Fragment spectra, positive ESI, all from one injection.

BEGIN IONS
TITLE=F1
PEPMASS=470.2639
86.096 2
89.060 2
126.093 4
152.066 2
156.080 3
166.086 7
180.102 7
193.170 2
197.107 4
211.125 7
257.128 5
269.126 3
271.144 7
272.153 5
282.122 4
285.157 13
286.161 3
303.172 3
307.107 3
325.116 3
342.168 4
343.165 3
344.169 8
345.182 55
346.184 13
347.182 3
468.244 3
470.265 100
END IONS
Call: Ion formula probably C26H36N3O5+. May be an in-source fragment. Eluted at 3.7 min.
Fragment ions: 470.265 C26H36N3O5+ (precursor); 345.182 C19H25N2O4+; 343.165 C19H23N2O4+; 285.157 C14H23NO5+•; 271.144 C16H19N2O2+; 257.128 C15H17N2O2+; 197.107 C13H13N2+; 193.170 C12H21N2+; 180.102 C10H14NO2+; 166.086 C9H12NO2+; 152.066 C3H10N3O4+; 86.096 C5H12N+

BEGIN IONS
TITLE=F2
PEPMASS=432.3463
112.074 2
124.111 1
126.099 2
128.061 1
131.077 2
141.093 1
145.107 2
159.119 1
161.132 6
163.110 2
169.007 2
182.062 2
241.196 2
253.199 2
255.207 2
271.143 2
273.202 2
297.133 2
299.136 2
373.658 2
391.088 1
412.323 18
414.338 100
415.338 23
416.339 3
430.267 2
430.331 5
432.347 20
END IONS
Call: The ion is C27H46NO3+. A better scan would help confirm this. Eluted at 4.4 min.
Fragment ions: 432.347 C27H46NO3+ (precursor); 414.338 C27H44NO2+; 161.132 C12H17+

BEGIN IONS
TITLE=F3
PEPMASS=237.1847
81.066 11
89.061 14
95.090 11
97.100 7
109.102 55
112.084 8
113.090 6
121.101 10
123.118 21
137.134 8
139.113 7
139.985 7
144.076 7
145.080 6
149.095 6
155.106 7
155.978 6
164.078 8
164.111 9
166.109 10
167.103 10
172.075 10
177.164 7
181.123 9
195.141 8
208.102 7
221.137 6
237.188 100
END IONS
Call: Losses from the precursor: C4H8 to 181.123, C2H4O2 to 177.164. Small ions: 121.101 C9H13+. Eluted at 3.5 min.

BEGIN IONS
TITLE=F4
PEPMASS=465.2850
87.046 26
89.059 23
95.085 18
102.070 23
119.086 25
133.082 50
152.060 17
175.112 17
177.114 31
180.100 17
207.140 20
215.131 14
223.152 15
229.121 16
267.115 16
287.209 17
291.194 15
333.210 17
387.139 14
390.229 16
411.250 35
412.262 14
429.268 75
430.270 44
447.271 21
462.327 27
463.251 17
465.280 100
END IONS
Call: Small ions: 119.086 C9H11+, 95.085 C7H11+, 89.059 C4H9O2+. Possible markers: 89.059 (polyethylene glycol unit). Eluted at 3.9 min.

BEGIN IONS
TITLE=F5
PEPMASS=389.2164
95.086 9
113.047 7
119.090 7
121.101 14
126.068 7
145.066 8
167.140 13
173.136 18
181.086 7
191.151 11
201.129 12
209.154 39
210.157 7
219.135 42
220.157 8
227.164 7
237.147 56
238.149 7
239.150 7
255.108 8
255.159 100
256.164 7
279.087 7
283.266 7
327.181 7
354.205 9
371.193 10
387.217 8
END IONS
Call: Losses from the precursor: C6H12O6 to 209.154. Small ions: 121.101 C9H13+, 95.086 C7H11+. Eluted at 4.1 min.

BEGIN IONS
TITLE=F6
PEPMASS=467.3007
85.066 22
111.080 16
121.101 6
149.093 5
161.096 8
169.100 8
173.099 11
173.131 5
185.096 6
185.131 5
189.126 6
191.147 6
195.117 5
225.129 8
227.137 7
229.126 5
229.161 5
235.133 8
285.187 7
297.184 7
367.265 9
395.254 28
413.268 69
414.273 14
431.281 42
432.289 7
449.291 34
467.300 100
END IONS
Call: Likely formula C26H42O7 ([M+H]+, ion C26H43O7+). Likely class: Steroids and steroid derivatives. Eluted at 4.0 min.
Fragment ions: 467.300 C26H43O7+ (precursor); 449.291 C26H41O6+; 431.281 C26H39O5+; 413.268 C26H37O4+; 367.265 C25H35O2+; 235.133 C14H19O3+; 195.117 C15H15+; 185.096 C13H13O+; 161.096 C11H13O+; 121.101 C9H13+; 111.080 C7H11O+; 85.066 C5H9O+

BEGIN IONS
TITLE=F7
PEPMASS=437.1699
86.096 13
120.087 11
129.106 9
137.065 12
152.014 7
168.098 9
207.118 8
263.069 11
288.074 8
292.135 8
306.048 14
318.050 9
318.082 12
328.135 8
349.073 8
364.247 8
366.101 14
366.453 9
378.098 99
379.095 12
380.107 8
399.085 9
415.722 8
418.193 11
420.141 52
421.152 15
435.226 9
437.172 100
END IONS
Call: Losses from the precursor: C3H9N to 378.098. Small ions: 86.096 C5H12N+. Eluted at 3.6 min.

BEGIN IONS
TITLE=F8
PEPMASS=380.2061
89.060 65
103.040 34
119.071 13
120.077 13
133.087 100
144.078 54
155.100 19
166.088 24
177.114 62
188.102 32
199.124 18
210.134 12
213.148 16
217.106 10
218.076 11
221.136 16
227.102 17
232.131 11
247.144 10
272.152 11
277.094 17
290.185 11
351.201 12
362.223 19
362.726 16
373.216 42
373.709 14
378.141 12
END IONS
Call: Small ions: 133.087 C6H13O3+, 119.071 C5H11O3+, 89.060 C4H9O2+. Possible markers: 133.087 (polyethylene glycol unit), 89.060 (polyethylene glycol unit). Eluted at 3.4 min.

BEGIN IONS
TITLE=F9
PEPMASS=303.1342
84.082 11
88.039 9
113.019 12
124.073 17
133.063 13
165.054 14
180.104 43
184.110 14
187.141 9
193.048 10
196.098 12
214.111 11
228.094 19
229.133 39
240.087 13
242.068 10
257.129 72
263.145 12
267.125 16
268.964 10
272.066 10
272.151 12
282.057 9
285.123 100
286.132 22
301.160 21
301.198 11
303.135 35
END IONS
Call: Likely formula C16H18N2O4 ([M+H]+, ion C16H19N2O4+). Eluted at 3.6 min.

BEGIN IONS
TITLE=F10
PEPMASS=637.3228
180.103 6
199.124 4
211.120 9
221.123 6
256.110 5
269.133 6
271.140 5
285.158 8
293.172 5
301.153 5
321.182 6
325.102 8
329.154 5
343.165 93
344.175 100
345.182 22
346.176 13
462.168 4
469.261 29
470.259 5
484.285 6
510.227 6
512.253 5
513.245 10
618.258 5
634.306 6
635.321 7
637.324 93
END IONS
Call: Likely formula C17H22N2O4 ([2M+H]+, ion C34H45N4O8+). Another ion of the same compound would help confirm this. Eluted at 3.6 min.
Fragment ions: 510.227 C32H32NO5+; 484.285 C32H38NO3+; 470.259 C33H32N3+; 469.261 C29H33N4O2+; 344.175 C22H22N3O+; 343.165 C19H23N2O4+; 329.154 C23H21O2+; 321.182 C17H25N2O4+; 293.172 C12H25N2O6+; 271.140 C11H19N4O4+; 269.133 C21H17+

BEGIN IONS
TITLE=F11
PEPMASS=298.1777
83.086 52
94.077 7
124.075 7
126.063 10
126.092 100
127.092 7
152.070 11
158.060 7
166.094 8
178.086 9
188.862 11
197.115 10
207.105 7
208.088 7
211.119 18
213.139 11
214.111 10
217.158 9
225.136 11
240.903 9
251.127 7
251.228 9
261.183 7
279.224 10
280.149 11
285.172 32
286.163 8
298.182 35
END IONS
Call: Ion formula probably C17H25NNaO2+. Eluted at 4.0 min.
Fragment ions: 217.158 C15H21O+; 178.086 C10H12NO2+; 158.060 C10H8NO+; 152.070 C8H10NO2+; 126.092 C7H12NO+; 124.075 C7H10NO+; 83.086 C6H11+

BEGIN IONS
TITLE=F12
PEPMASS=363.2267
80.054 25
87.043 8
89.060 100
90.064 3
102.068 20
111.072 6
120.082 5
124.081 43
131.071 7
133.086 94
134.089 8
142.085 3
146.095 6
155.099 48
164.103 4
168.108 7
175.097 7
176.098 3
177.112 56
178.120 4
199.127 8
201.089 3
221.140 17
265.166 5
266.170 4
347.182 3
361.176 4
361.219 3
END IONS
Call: Small ions: 133.086 C6H13O3+, 89.060 C4H9O2+. Possible markers: 133.086 (polyethylene glycol unit), 89.060 (polyethylene glycol unit). Eluted at 3.4 min.

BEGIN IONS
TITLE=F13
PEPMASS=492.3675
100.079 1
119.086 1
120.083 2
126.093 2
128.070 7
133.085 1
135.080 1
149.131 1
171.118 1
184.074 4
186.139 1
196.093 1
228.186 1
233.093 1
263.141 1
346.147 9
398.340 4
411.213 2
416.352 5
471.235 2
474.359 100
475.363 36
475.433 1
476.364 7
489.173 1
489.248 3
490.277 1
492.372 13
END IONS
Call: Ion formula probably C29H50NO5+. A better scan would help confirm this. Eluted at 3.8 min.
Fragment ions: 492.372 C29H50NO5+ (precursor); 474.359 C29H48NO4+; 416.352 C27H46NO2+; 128.070 C6H10NO2+

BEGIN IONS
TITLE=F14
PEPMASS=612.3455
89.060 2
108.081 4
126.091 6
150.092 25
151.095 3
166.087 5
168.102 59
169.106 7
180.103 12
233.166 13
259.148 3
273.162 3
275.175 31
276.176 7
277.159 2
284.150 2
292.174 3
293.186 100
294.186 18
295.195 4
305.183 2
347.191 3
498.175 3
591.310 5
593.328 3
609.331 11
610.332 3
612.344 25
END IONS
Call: Small ions: 150.092 C9H12NO+, 126.091 C7H12NO+. Eluted at 4.4 min.

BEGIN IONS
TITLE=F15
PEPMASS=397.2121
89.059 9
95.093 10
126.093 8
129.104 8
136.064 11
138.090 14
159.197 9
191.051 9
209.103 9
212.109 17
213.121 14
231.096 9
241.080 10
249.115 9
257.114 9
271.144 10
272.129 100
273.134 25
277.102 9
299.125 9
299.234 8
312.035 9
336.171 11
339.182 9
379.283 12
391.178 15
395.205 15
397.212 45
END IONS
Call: Likely formula C23H28N2O4 ([M+H]+, ion C23H29N2O4+). Eluted at 4.1 min.

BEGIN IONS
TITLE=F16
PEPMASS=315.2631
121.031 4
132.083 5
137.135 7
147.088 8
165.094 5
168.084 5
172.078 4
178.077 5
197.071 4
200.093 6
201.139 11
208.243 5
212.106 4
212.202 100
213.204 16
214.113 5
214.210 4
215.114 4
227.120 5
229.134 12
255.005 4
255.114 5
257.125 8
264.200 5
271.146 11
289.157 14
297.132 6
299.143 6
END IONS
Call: Ion formula probably C17H35N2O3+. A better scan would help confirm this. Eluted at 4.2 min.

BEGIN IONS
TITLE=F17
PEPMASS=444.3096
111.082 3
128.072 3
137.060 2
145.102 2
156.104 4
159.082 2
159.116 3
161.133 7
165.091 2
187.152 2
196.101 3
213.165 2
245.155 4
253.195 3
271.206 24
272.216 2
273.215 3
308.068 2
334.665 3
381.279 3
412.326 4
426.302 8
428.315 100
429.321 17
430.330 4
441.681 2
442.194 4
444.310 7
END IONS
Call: Formula candidates: C27H42NO4+, score 0.74. Assuming C27H42NO4+: assigned ions: 426.302 C27H40NO3+, 271.206 C19H27O+, 161.133 C12H17+. Eluted at 4.3 min.

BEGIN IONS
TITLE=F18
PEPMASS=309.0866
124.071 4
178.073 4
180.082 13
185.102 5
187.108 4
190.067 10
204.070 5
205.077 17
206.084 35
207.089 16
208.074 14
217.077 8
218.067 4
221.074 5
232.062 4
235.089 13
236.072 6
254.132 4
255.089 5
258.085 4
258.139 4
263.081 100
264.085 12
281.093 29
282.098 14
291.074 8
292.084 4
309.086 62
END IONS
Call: [M+H]+ of C17H12N2O4, probably Flazin, O=C(O)c1cc2c([nH]c3ccccc32)c(-c2ccc(CO)o2)n1. Likely class: Harmala alkaloids. Eluted at 3.8 min.
Structure candidates for C17H12N2O4 [M+H]+, most likely first: Flazin, O=C(O)c1cc2c([nH]c3ccccc32)c(-c2ccc(CO)o2)n1: 0.78; none of these: 0.22
Fragment ions: 309.086 C17H13N2O4+ (precursor); 281.093 C16H13N2O3+; 263.081 C16H11N2O2+; 217.077 C15H9N2+; 206.084 C14H10N2+•; 205.077 C14H9N2+

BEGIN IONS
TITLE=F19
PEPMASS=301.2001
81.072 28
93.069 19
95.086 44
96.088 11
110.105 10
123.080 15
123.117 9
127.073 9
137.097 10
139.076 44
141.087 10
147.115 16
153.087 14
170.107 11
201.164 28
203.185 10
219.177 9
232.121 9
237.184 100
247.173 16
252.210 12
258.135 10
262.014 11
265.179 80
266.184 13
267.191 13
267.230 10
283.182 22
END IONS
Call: Ion formula probably C16H29O5+. A better scan would help confirm this. Eluted at 4.5 min.

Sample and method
Organism or sample type: Homo sapiens
MS platform: maXis impact HD
Material: stool (fecal swab)
Extract: 90% ethanol-water
Method: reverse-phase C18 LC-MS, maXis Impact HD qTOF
Data set: American Gut Phase 1 - Metabolomics
